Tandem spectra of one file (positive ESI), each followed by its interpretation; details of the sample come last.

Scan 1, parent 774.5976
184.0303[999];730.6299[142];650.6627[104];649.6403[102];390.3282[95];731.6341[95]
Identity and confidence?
Tentative composition C43H85NO8P+. This scan alone may not settle the call. Confidence 0.69. Eluted at 56.6 min.

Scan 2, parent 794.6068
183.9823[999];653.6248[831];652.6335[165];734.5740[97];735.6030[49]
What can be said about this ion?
Tentative composition C46H85NO7P+. This scan alone may not settle the call. Much of the strong signal is not assigned to this ion. Eluted at 56.6 min.

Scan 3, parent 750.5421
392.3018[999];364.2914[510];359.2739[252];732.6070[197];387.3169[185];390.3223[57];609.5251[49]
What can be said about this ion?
Tentative composition C43H77NO7P+. This scan alone may not settle the call. Eluted at 56.7 min.

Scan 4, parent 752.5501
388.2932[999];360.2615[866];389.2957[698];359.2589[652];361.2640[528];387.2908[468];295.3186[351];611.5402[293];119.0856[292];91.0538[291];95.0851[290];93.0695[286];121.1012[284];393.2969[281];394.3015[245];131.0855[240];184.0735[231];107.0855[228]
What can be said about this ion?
Small ions: 131.0855 C10H11+, 121.1012 C9H13+, 119.0856 C9H11+, 107.0855 C8H11+, 95.0851 C7H11+, 93.0695 C7H9+, 91.0538 C7H7+. Eluted at 56.7 min.

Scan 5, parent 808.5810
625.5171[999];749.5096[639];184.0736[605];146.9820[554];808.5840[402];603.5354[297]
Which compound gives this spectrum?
Tentative composition C44H84NNaO8P+. Class: Glycerophospholipids. Confidence 0.77. Eluted at 57.0 min.
Fragment ions: 146.9820 C2H5NaO4P+; 603.5354 C39H71O4+; 749.5096 C41H75NaO8P+ loss of C3H9N; 808.5840 C44H84NNaO8P+ (precursor)

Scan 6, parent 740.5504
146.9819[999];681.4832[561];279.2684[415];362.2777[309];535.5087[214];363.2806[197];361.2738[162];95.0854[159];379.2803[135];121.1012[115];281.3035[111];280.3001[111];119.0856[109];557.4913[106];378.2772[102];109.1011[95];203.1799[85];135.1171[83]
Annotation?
Small ions: 135.1171 C10H15+, 121.1012 C9H13+, 119.0856 C9H11+, 109.1011 C8H13+, 95.0854 C7H11+. Eluted at 57.1 min.

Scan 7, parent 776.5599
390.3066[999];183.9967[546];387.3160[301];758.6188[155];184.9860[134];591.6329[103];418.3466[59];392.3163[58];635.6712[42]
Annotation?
Tentative composition C45H79NO7P+. This scan alone may not settle the call. Eluted at 57.2 min.

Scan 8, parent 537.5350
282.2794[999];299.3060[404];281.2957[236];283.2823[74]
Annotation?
Tentatively N-[2-(hexadecanoylamino)ethyl]hexadecanamide, CCCCCCCCCCCCCCCC(=O)NCCNC(=O)CCCCCCCCCCCCCCC or a related isomer (C34H68N2O2, [M+H]+). Class: Fatty Acyls. Confidence 0.68. Eluted at 57.3 min.
Ranked candidates for C34H68N2O2 [M+H]+: N-[2-(hexadecanoylamino)ethyl]hexadecanamide, CCCCCCCCCCCCCCCC(=O)NCCNC(=O)CCCCCCCCCCCCCCC, p=0.68; something else, p=0.32
Fragment ions: 281.2957 C18H37N2+; 282.2794 C18H36NO+; 299.3060 C18H39N2O+

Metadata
Source: Homo sapiens
Instrument: LTQ Orbitrap Velos
Sample: method: lipidomics, positive mode; time: 3 hours; treatment: mock infection; material: Calu-3 2B4 cells
Data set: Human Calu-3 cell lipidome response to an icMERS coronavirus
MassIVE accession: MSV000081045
